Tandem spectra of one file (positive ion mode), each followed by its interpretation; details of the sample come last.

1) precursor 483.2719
86.0966[10]
87.0998[3]
98.9843[10] [H4O4P+]
104.1071[100]
105.1104[26]
117.0547[49] [C5H9O3+]
124.9999[7] [C2H6O4P+]
136.9999[4]
155.0105[61] [C3H8O5P+]
184.0735[12] [C9H12O4+•]
185.0770[3]
197.0211[14] [C5H10O6P+]
253.0473[21] [C8H14O7P+]
311.2583[15] [C19H35O3+]
ID: Composition C22H44O9P+; not identified further. Confidence 0.98. Elutes at 10.1 min.

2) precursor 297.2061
79.0545[16] [C6H7+]
81.0701[23] [C6H9+]
91.0543[40] [C7H7+]
93.0700[25] [C7H9+]
95.0856[16] [C7H11+]
97.0649[17] [C6H9O+]
105.0700[19] [C8H9+]
107.0856[16] [C8H11+]
117.0700[35] [C9H9+]
119.0857[22] [C9H11+]
121.0649[18] [C8H9O+]
121.1013[12]
123.0805[20] [C8H11O+]
131.0857[33] [C10H11+]
133.1013[16]
135.0805[22] [C9H11O+]
141.0700[44] [C11H9+]
145.1012[18]
155.0858[17] [C12H11+]
157.1014[31] [C12H13+]
159.1170[79] [C12H15+]
173.1327[39]
183.1170[100] [C14H15+]
201.1275[93] [C14H17O+ (loss of C3H12O3)]
215.1433[14] [C15H19O+ (loss of C2H10O3)]
233.1539[45] [C15H21O2+ (loss of C2H8O2)]
265.1804[21] [C16H25O3+ (loss of CH4O)]
280.2356[12]
ID: C17H29O4+; most likely C17H28O4 as [M+H]+. No structure assigned. Confidence 0.74. Elutes at 10.2 min.
Candidates for C17H28O4 [M+H]+, with the chance of each: COC(=O)CCCC=CCC=CCC=CCC(OC)OC (in silico): 0.15; other: 0.85

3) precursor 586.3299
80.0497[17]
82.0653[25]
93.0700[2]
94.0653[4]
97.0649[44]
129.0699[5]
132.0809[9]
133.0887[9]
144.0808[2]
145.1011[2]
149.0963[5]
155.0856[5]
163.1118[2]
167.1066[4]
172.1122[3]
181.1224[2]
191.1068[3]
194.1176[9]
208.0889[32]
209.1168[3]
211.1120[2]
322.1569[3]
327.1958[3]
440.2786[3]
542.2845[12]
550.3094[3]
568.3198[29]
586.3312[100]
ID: Losses from the precursor: H2O to 568.3198. Candidate ion formulas, none certain: C33H49NO6P+, score 0.83. If C33H49NO6P+: fragment formulas: 568.3198 C33H47NO5P+, 550.3094 C33H45NO4P+, 327.1958 C21H27O3+, 322.1569 C17H25NO3P+, 211.1120 C15H15O+, 209.1168 C12H17O3+, 194.1176 C11H16NO2+, 191.1068 C12H15O2+, 181.1224 C11H17O2+, 172.1122 C12H14N+, 167.1066 C10H15O2+, 163.1118 C11H15O+, 155.0856 C12H11+, 149.0963 C10H13O+, 144.0808 C10H10N+, 132.0809 C9H10N+, 129.0699 C10H9+, 97.0649 C6H9O+, 94.0653 C6H8N+, 93.0700 C7H9+, 82.0653 C5H8N+, 80.0497 C5H6N+. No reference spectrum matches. Elutes at 10.2 min.

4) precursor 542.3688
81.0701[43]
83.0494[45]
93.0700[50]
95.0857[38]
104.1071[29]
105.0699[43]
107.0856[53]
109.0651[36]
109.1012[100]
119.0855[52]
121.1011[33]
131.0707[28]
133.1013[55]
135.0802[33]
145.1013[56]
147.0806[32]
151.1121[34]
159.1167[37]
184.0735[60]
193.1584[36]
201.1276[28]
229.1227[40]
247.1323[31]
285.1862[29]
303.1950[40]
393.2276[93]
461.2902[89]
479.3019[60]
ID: Candidate ion formulas, none certain: C29H52NO8+, score 0.77. If C29H52NO8+: main product ions: 479.3019 C27H43O7+, 461.2902 C27H41O6+, 285.1862 C19H25O2+, 247.1323 C15H19O3+, 229.1227 C15H17O2+, 201.1276 C14H17O+, 193.1584 C13H21O+, 159.1167 C12H15+, 151.1121 C10H15O+, 147.0806 C10H11O+, 135.0802 C9H11O+, 131.0707 C6H11O3+, 119.0855 C9H11+, 109.1012 C8H13+, 109.0651 C7H9O+, 107.0856 C8H11+, 105.0699 C8H9+, 104.1071 C5H14NO+, 95.0857 C7H11+, 93.0700 C7H9+, 83.0494 C5H7O+, 81.0701 C6H9+. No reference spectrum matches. Elutes at 10.2 min.

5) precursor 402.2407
79.0546[28] [C6H7+]
81.0701[35] [C6H9+]
91.0543[39] [C7H7+]
93.0700[44] [C7H9+]
95.0856[31] [C7H11+]
97.0649[100] [C6H9O+]
105.0700[37] [C8H9+]
107.0856[40] [C8H11+]
117.0700[37] [C9H9+]
119.0857[39] [C9H11+]
121.1013[34]
129.0700[25] [C10H9+]
131.0858[41] [C10H11+]
133.1014[40]
143.0857[36] [C11H11+]
145.1014[78]
149.0963[29] [C10H13O+]
157.1013[33] [C12H13+]
159.1171[48] [C12H15+]
169.1013[70] [C13H13+]
183.1171[39] [C14H15+]
185.1327[25] [C14H17+]
187.1120[86] [C13H15O+]
219.1382[85] [C14H19O2+]
229.1227[25]
281.1899[27] [C17H28ClN+•]
299.2006[28]
331.2275[53]
ID: Tentative composition C21H37ClNO4+. Confidence 0.66. Elutes at 10.2 min.

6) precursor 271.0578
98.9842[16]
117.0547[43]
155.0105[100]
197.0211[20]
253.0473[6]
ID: Candidate ion formulas, none certain: C8H16O8P+, score 0.67; C13H12NaO5+, score 0.29. The first would be C8H15O8P as [M+H]+. If C8H16O8P+: fragment formulas: 253.0473 C8H14O7P+, 197.0211 C5H10O6P+, 155.0105 C3H8O5P+, 117.0547 C5H9O3+, 98.9842 H4O4P+. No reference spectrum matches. Elutes at 10.2 min.

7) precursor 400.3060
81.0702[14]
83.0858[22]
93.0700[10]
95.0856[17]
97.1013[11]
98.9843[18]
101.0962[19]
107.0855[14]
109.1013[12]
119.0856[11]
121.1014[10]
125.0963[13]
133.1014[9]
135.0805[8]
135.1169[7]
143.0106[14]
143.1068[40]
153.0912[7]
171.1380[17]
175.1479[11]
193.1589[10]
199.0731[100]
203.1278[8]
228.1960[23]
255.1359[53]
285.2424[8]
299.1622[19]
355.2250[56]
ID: Tentative composition C22H42NO5+. Much of the strong signal is not assigned to this ion. Elutes at 10.3 min.

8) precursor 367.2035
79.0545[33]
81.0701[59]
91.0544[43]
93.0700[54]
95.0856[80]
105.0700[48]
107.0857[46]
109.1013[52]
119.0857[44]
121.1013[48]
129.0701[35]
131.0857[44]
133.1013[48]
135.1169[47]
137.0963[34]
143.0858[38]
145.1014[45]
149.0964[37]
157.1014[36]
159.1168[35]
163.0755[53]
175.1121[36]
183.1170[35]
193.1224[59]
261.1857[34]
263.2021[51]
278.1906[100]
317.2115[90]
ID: Fragments with one fitting formula: 159.1168 C12H15+, 157.1014 C12H13+, 149.0964 C10H13O+, 143.0858 C11H11+, 137.0963 C9H13O+, 135.1169 C10H15+, 131.0857 C10H11+, 129.0701 C10H9+, 119.0857 C9H11+, 109.1013 C8H13+, 107.0857 C8H11+, 105.0700 C8H9+, 95.0856 C7H11+, 93.0700 C7H9+, 91.0544 C7H7+, 81.0701 C6H9+, 79.0545 C6H7+. No formula scored well. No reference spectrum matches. Elutes at 10.3 min.

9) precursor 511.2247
81.0701[15] [C6H9+]
83.0494[11] [C5H7O+]
93.0700[12] [C7H9+]
95.0492[23] [C6H7O+]
95.0856[7] [C7H11+]
105.0700[8] [C8H9+]
107.0856[17] [C8H11+]
109.0649[14] [C7H9O+]
109.1013[100] [C8H13+]
119.0857[6] [C9H11+]
121.1012[10]
123.1169[11] [C9H15+]
135.0805[6] [C9H11O+]
135.1169[5] [C10H15+]
137.0598[11] [C8H9O2+]
141.0911[11] [C8H13O2+]
145.1013[9]
151.1119[9] [C10H15O+]
159.1170[11] [C12H15+]
169.0863[14] [C9H13O3+]
177.1638[5] [C13H21+]
183.1169[8] [C14H15+]
187.1118[5] [C13H15O+]
193.1588[15] [C13H21O+]
203.1067[6] [C13H15O2+]
219.1382[6] [C14H19O2+]
225.1639[5] [C17H21+]
229.1227[7] [C15H17O2+]
ID: Tentative composition C29H36O6P+. This scan alone may not settle the call. Confidence 0.76. Elutes at 10.1 min.

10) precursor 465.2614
79.0545[3]
81.0701[8] [C6H9+]
83.0858[12] [C6H11+]
93.0700[4] [C7H9+]
95.0856[7] [C7H11+]
97.0649[2]
97.1013[9] [C7H13+]
98.9843[9] [H4O4P+]
107.0856[6] [C8H11+]
109.1013[5] [C8H13+]
111.1169[3]
117.0547[12] [C5H9O3+]
119.0857[5] [C9H11+]
121.1013[9]
123.1169[2]
129.0548[3]
133.1013[2]
135.1169[5] [C10H15+]
136.9999[9] [C3H6O4P+]
145.1013[2]
147.0806[3]
155.0105[27] [C3H8O5P+]
237.2215[8] [C16H29O+]
253.0474[14] [C8H14O7P+]
255.2322[3]
311.2584[100] [C19H35O3+]
447.2508[5] [C22H40O7P+ (loss of H2O)]
ID: Tentative composition C22H42O8P+. Confidence 0.81. Elutes at 10.1 min.

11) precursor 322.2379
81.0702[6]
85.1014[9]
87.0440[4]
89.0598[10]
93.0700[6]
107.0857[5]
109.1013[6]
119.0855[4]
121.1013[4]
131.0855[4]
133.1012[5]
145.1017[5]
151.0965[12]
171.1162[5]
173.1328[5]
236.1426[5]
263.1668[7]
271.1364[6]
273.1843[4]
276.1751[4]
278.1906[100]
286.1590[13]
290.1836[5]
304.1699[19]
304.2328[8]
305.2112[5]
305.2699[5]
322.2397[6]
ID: C19H32NO3+; most likely C19H28O3 as [M+NH4]+. No structure assigned. Much of the strong signal is not assigned to this ion. Elutes at 10.3 min.

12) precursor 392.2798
81.0701[25] [C6H9+]
91.0543[20] [C7H7+]
93.0700[21] [C7H9+]
95.0857[17] [C7H11+]
97.0649[27] [C6H9O+]
105.0700[21] [C8H9+]
107.0856[19] [C8H11+]
117.0700[26] [C9H9+]
119.0857[18] [C9H11+]
129.0700[25] [C10H9+]
131.0857[34] [C10H11+]
137.0963[78] [C9H13O+]
143.0857[26] [C11H11+]
145.1014[18]
149.0236[25] [C8H5O3+]
169.1013[36] [C13H13+]
171.1170[40] [C13H15+]
181.1013[17] [C14H13+]
185.1326[25] [C14H17+]
195.1170[39] [C15H15+]
209.1329[19] [C16H17+]
213.1276[44] [C15H17O+]
219.1178[19]
236.9913[100]
237.1277[27]
245.1538[26] [C16H21O2+]
255.1384[19]
375.0961[56]
ID: C23H38NO4+; most likely C23H34O4 as [M+NH4]+. No structure assigned. Confidence 0.85. Elutes at 10.2 min.

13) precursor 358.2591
81.0702[8] [C6H9+]
83.0857[3]
84.0446[40] [C4H6NO+]
93.0701[4]
95.0857[11] [C7H11+]
97.1013[3]
102.0551[27] [C4H8NO2+]
107.0857[4] [C8H11+]
109.1013[9] [C8H13+]
119.0856[4] [C9H11+]
121.1013[3]
123.1172[3]
130.0501[100] [C5H8NO3+]
131.0856[3]
133.1014[4]
135.0806[3]
135.1172[3]
145.1013[3]
148.0607[95] [C5H10NO4+]
151.1123[3]
155.1069[5] [C9H15O2+]
171.1169[3]
173.1174[3]
175.1482[3]
211.2061[3]
291.1972[3]
323.1985[3]
341.2119[3]
ID: [M+H]+ of C19H35NO5; probably 2-(tetradecanoylamino)pentanedioic acid, CCCCCCCCCCCCCC(=O)NC(CCC(=O)O)C(=O)O or a near isomer. Confidence 0.83. Elutes at 10.1 min.
Candidates for C19H35NO5 [M+H]+, with the chance of each: 2-(tetradecanoylamino)pentanedioic acid, CCCCCCCCCCCCCC(=O)NC(CCC(=O)O)C(=O)O: 0.83; other: 0.17

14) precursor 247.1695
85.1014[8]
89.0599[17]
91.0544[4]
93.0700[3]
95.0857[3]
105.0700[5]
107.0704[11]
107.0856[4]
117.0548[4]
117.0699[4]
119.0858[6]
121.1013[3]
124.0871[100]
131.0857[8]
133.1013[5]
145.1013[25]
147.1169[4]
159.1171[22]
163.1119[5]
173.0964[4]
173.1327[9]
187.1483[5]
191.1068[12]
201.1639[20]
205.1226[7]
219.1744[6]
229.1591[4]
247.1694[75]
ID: Composition C16H23O2+; not identified further. Elutes at 10.3 min.

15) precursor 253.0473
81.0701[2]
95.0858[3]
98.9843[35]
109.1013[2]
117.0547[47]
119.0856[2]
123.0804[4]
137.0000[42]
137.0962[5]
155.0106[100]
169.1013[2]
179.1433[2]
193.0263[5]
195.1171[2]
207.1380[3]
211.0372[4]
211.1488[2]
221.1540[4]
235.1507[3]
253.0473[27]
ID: Fragments with one fitting formula: 117.0547 C5H9O3+. Candidate ion formulas, none certain: C8H14O7P+, score 0.50; C13H10NaO4+, score 0.11. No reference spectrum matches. Elutes at 10.2 min.

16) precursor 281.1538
75.0444[14] [C3H7O2+]
81.0701[7] [C6H9+]
95.0856[9] [C7H11+]
105.0700[8] [C8H9+]
107.0856[4] [C8H11+]
109.1012[6] [C8H13+]
115.0392[5]
119.0857[9] [C9H11+]
123.0806[5] [C8H11O+]
133.1013[5]
135.0806[6] [C9H11O+]
147.1170[7] [C11H15+]
161.1329[9] [C12H17+]
165.0912[100] [C10H13O2+]
171.1173[5] [C13H15+]
175.0756[62] [C11H11O2+]
175.1113[7] [C12H15O+]
189.1276[13] [C13H17O+ (loss of C6H4O)]
193.0861[14]
207.1017[7]
207.1384[13]
217.1225[5] [C14H17O2+ (loss of C5H4)]
221.1536[25]
225.1120[27]
249.1489[65]
263.1434[61] [C19H19O+ (loss of H2O)]
263.1789[9]
281.1528[24] [C19H21O2+ (precursor)]
ID: C19H21O2+; most likely C19H20O2 as [M+H]+. No structure assigned. Confidence 0.87. Elutes at 10.2 min.

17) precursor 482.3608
86.0966[9] [C5H12N+]
104.1071[100] [C5H14NO+]
125.0000[5] [C2H6O4P+]
184.0735[12] [C5H15NO4P+]
482.3611[17] [C24H53NO6P+ (precursor)]
ID: Probably LPC O-16:0, C24H52NO6P, as [M+H]+. Confidence 0.84. Elutes at 10.2 min.

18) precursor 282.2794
79.0546[8] [C6H7+]
81.0701[37] [C6H9+]
83.0857[50] [C6H11+]
85.1014[9] [C6H13+]
86.0601[8] [C4H8NO+]
93.0699[16] [C7H9+]
95.0856[41] [C7H11+]
97.0649[18] [C6H9O+]
97.1013[50] [C7H13+]
100.0758[18] [C5H10NO+]
107.0856[21] [C8H11+]
109.1013[25] [C8H13+]
111.0805[19] [C7H11O+]
111.1169[24] [C8H15+]
114.0915[18] [C6H12NO+]
121.1013[29]
123.1168[12] [C9H15+]
125.0962[12] [C8H13O+]
128.1071[10] [C7H14NO+]
135.1169[34] [C10H15+]
139.1120[8] [C9H15O+]
142.1228[8] [C8H16NO+]
149.1326[28] [C11H17+]
163.1481[16]
177.1641[9]
247.2422[48] [C18H31+ (loss of H2O + NH3)]
265.2527[34] [C18H33O+ (loss of NH3)]
282.2785[100] [C18H36NO+ (precursor)]
ID: Tentatively the lipid FA 18:1 amide (C18H35NO, [M+H]+). Confidence 0.52. Elutes at 10.1 min.

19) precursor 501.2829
98.9842[8] [H4O4P+]
117.0547[100] [C5H9O3+]
155.0105[13] [C3H8O5P+]
173.0211[5] [C3H10O6P+]
197.0211[4] [C5H10O6P+]
247.0580[2]
253.0473[8] [C8H14O7P+]
311.2582[6] [C19H35O3+]
329.2690[25] [C19H37O4+]
ID: Tentatively the lipid LPG 16:0;O (C22H45O10P, [M+H]+). Confidence 0.63. Elutes at 10.1 min.

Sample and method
Source given for the study: Ocean Environmental Samples
Mass spectrometer: Q Exactive
This injection: method: Q Exactive
Study: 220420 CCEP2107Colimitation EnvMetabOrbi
Keywords: Ocean
Accession: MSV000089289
